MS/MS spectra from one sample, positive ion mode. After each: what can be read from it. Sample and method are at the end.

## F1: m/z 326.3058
308.295:10000 [C20H38NO+ loss of H2O] 86.060:7461 [C4H8NO+] 95.086:2908 [C7H11+] 81.070:2783 [C6H9+] 83.086:1848 [C6H11+] 79.055:1642 [C6H7+] 109.101:1444 [C8H13+] 93.070:1335 [C7H9+] 278.284:1255 [C19H36N+ loss of CH4O2] 88.076:1240 [C4H10NO+] 105.070:1158 [C8H9+] 91.054:1135 [C7H7+] 97.101:1033 [C7H13+] 290.285:1004 [C20H36N+ loss of 2 H2O] 107.086:960 [C8H11+] 133.102:952 [C10H13+] 119.086:897 [C9H11+] 147.117:793 [C11H15+] 135.117:783 [C10H15+] 121.101:757 [C9H13+] 82.066:709 [C5H8N+] 94.066:620 [C6H8N+] 71.086:610 [C5H11+] 273.258:562 [C20H33+ loss of 2 H2O + NH3] 123.117:486 [C9H15+] 108.081:486 [C7H10N+] 326.309:382 [precursor] 70.066:336
A weak lead: SPB 20:2;O2, C20H39NO2, [M+H]+. tR 10.2 min.

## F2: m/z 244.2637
226.253:10000 [C15H32N+ loss of H2O] 244.264:1494 [precursor] 83.086:1307 [C6H11+] 97.101:1033 [C7H13+] 71.086:345 212.237:312
A weak lead: SPB 15:0;O, C15H33NO, [M+H]+. tR 9.8 min.

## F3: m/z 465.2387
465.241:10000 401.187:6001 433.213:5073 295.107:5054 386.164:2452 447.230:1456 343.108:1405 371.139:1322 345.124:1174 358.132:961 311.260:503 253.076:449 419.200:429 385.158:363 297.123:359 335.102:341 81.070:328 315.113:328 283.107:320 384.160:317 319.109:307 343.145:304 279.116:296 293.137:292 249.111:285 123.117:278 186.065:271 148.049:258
Mass differences fit H2O to 447.230, CH4O to 433.213. Low-mass fragments fit 81.070 C6H9+. tR 9.5 min.

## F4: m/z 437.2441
336.147:10000 [C20H20N2O3+•] 321.124:6748 [C19H17N2O3+] 337.155:5815 [C20H21N2O3+] 322.132:5234 [C19H18N2O3+•] 335.140:1885 [C20H19N2O3+] 229.123:1626 [C15H17O2+] 293.092:1556 [C17H13N2O3+] 294.100:1534 [C17H14N2O3+•] 405.220:1383 [C25H29N2O3+ loss of CH4O] 304.097:907 307.108:862 [C18H15N2O3+] 293.129:647 [C18H17N2O2+] 305.129:526 [C19H17N2O2+] 295.109:448 [C17H15N2O3+] 320.117:447 201.127:374 307.146:372 326.127:341
C26H33N2O4+; most likely C26H32N2O4 as [M+H]+. No structure assigned. tR 10.4 min.

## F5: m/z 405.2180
336.147:10000 [C20H20N2O3+•] 321.124:8262 [C19H17N2O3+ loss of C6H12] 322.132:4939 [C19H18N2O3+•] 337.155:2856 [C20H21N2O3+ loss of C5H8] 335.140:2283 [C20H19N2O3+ loss of C5H10] 294.100:1844 [C17H14N2O3+•] 293.093:1638 [C17H13N2O3+] 304.096:1458 [C19H14NO3+] 405.223:1381 [precursor] 307.108:940 [C18H15N2O3+ loss of C7H14] 293.129:716 [C18H17N2O2+] 320.116:531 305.129:495 [C19H17N2O2+] 295.108:492 [C17H15N2O3+] 265.134:435 [C17H17N2O+] 278.105:349 289.072:343 306.102:336
Ion formula probably C25H29N2O3+. tR 10.4 min.

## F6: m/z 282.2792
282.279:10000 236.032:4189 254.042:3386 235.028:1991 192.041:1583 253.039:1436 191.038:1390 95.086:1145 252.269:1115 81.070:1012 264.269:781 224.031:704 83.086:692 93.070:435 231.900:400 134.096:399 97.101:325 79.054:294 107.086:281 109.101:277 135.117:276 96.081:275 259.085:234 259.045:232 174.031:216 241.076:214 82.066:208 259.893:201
Ion formula C18H36NO+; adduct and structure open. tR 10.0 min.

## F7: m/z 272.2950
254.285:10000 [C17H36N+ loss of H2O] 272.295:1584 [precursor] 83.086:1130 [C6H11+] 97.101:854 [C7H13+] 71.086:376
A weak lead: SPB 17:0;O, C17H37NO, [M+H]+. tR 10.4 min.

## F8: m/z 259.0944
259.095:10000 [precursor] 157.026:851 [C8H6NaO2+] 244.073:426 [C12H13NaO4+•] 241.086:405 157.101:374 [C12H13+] 119.086:367 [C9H11+] 159.117:367 131.086:214 [C10H11+] 107.086:203 [C8H11+] 171.117:191 201.165:186 241.196:184 93.070:175 [C7H9+] 81.070:174 [C6H9+] 95.086:168 [C7H11+] 145.102:161 [C11H13+] 240.269:158 199.075:158 [C13H11O2+ loss of H5NaO2] 121.101:154 [C9H13+] 175.075:153 [C11H11O2+ loss of C2H5NaO2] 125.058:145 [C5H10NaO2+] 91.054:143 [C7H7+] 105.070:141 [C8H9+] 199.148:136 83.086:135 [C6H11+] 123.117:132 [C9H15+] 71.086:127 [C5H11+] 79.054:125 [C6H7+]
C13H16NaO4+; most likely C13H16O4 as [M+Na]+. No structure assigned. tR 10.3 min.

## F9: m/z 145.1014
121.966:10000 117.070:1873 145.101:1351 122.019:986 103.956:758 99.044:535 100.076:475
Ion formula probably C11H13+. May be an in-source fragment. Some main peaks are unassigned, so the spectrum may be mixed. tR 9.7 min.

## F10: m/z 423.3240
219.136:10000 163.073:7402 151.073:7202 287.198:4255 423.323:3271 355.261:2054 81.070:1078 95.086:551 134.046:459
Mass differences fit C5H8 to 355.261. Low-mass fragments fit 95.086 C7H11+, 81.070 C6H9+. tR 10.0 min.

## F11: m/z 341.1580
341.158:10000 [precursor] 237.110:1642 [C11H18NaO4+] 209.080:1288 [C9H14NaO4+] 183.063:719 [C7H12NaO4+] 123.042:712 [C5H8NaO2+] 197.079:700 [C8H14NaO4+] 227.089:699 [C9H16NaO5+] 95.086:676 [C7H11+] 81.070:545 [C6H9+] 137.058:519 [C6H10NaO2+] 97.065:503 [C6H9O+] 253.141:424 [C12H22NaO4+ loss of C3H4O3] 181.084:322 [C8H14NaO3+] 213.073:299 [C8H14NaO5+] 123.080:271 [C8H11O+] 105.070:257 [C8H9+] 109.101:243 [C8H13+] 211.095:239 [C9H16NaO4+] 95.049:238 [C6H7O+] 123.117:232 [C9H15+] 93.070:222 [C7H9+] 121.101:212 [C9H13+] 107.086:185 [C8H11+] 137.097:165 [C9H13O+] 79.055:163 [C6H7+] 119.086:160 [C9H11+] 113.060:155 [C6H9O2+] 91.054:148 [C7H7+]
Ion formula probably C15H26NaO7+. tR 10.2 min.

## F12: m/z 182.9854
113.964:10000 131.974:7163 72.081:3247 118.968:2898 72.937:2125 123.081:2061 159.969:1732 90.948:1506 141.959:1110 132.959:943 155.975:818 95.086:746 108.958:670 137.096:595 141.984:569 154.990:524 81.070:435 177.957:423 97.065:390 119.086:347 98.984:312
Likely inorganic or metal-containing ion. tR 9.6 min.

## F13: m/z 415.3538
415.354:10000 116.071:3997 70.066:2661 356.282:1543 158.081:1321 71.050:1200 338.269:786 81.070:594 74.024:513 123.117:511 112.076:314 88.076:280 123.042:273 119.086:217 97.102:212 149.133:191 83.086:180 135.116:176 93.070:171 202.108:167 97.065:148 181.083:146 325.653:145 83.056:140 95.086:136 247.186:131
Tentative formulas, best first: C23H47N2O4+, score 0.71. The first would be C23H46N2O4 as [M+H]+. Assuming C23H47N2O4+: fragment formulas: 356.282 C20H38NO4+, 338.269 C20H36NO3+, 202.108 C9H16NO4+, 158.081 C7H12NO3+, 149.133 C11H17+, 135.116 C10H15+, 123.117 C9H15+, 119.086 C9H11+, 116.071 C5H10NO2+, 112.076 C6H10NO+, 97.102 C7H13+, 93.070 C7H9+, 88.076 C4H10NO+, 83.086 C6H11+, 81.070 C6H9+, 74.024 C2H4NO2+, 71.050 C4H7O+, 70.066 C4H8N+. Mass differences fit C3H9N to 356.282. tR 9.7 min.

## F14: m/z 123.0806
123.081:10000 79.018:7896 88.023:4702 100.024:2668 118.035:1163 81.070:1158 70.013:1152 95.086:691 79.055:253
C8H11O+; most likely C8H10O as [M+H]+. No structure assigned. tR 9.8 min.

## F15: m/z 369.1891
369.188:10000 [precursor] 123.042:5801 [C5H8NaO2+] 181.084:3750 [C8H14NaO3+] 207.065:3730 150.078:2556 237.110:2056 [C11H18NaO4+] 255.121:1910 [C11H20NaO5+] 81.070:1849 [C6H9+] 137.058:1760 [C6H10NaO2+] 209.079:1605 [C9H14NaO4+] 183.063:1521 [C7H12NaO4+] 95.086:991 [C7H11+] 175.040:981 [C10H7O3+] 309.167:974 [C15H26NaO5+ loss of C2H4O2] 164.093:958 197.079:901 [C8H14NaO4+] 123.118:807 [C9H15+] 295.151:772 [C14H24NaO5+ loss of C3H6O2] 151.081:736 223.094:713 [C10H16NaO4+] 93.070:663 [C7H9+] 111.081:599 [C7H11O+] 119.049:592 [C8H7O+] 109.102:571 [C8H13+] 99.044:563 [C5H7O2+] 147.044:538 [C9H7O2+] 165.052:535 [C7H10NaO3+] 165.090:534 [C8H14NaO2+]
C17H30NaO7+; most likely C17H30O7 as [M+Na]+. No structure assigned. A better scan would help confirm this. tR 9.7 min.

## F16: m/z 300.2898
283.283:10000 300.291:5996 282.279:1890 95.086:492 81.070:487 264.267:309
C18H38NO2+; most likely C18H37NO2 as [M+H]+. No structure assigned. Some main peaks are unassigned, so the spectrum may be mixed. tR 10.3 min.

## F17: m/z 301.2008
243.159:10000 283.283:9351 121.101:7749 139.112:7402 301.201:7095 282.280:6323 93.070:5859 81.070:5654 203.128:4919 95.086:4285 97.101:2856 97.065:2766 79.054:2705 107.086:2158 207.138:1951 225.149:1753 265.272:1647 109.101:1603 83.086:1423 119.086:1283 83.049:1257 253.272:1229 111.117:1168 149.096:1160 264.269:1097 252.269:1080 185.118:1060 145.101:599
Low-mass fragments fit 121.101 C9H13+, 111.117 C8H15+, 109.101 C8H13+, 107.086 C8H11+, 97.101 C7H13+, 95.086 C7H11+, 93.070 C7H9+, 83.086 C6H11+, 81.070 C6H9+, 79.054 C6H7+. tR 10.1 min.

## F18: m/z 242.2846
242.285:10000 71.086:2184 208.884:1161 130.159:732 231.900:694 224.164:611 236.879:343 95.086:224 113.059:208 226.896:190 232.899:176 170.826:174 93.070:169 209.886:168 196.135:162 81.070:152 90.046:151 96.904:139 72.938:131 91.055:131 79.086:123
Ion formula C16H36N+; adduct and structure open. tR 9.7 min.

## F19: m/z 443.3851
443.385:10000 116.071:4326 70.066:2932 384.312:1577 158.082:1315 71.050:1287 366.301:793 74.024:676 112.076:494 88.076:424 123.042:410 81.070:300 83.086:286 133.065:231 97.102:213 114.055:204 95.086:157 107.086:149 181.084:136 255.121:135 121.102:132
Tentative formulas, best first: C25H51N2O4+, score 0.54. The first would be C25H50N2O4 as [M+H]+. Assuming C25H51N2O4+: fragment formulas: 384.312 C22H42NO4+, 366.301 C22H40NO3+, 158.082 C7H12NO3+, 133.065 C9H9O+, 116.071 C5H10NO2+, 114.055 C5H8NO2+, 112.076 C6H10NO+, 97.102 C7H13+, 88.076 C4H10NO+, 83.086 C6H11+, 81.070 C6H9+, 74.024 C2H4NO2+, 71.050 C4H7O+, 70.066 C4H8N+. Mass differences fit C3H9N to 384.312. tR 10.2 min.

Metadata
Organism: Solanum lycopersicum
Mass spectrometer: Q Exactive
Study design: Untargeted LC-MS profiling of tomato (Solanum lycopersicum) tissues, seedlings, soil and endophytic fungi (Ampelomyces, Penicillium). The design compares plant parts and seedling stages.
Extract: moist swab (50% ethanol)
Material: Surface
Method: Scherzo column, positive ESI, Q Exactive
Data set: Tomato Endophyte Positive Mode
Keywords: Tomato, Endophyte
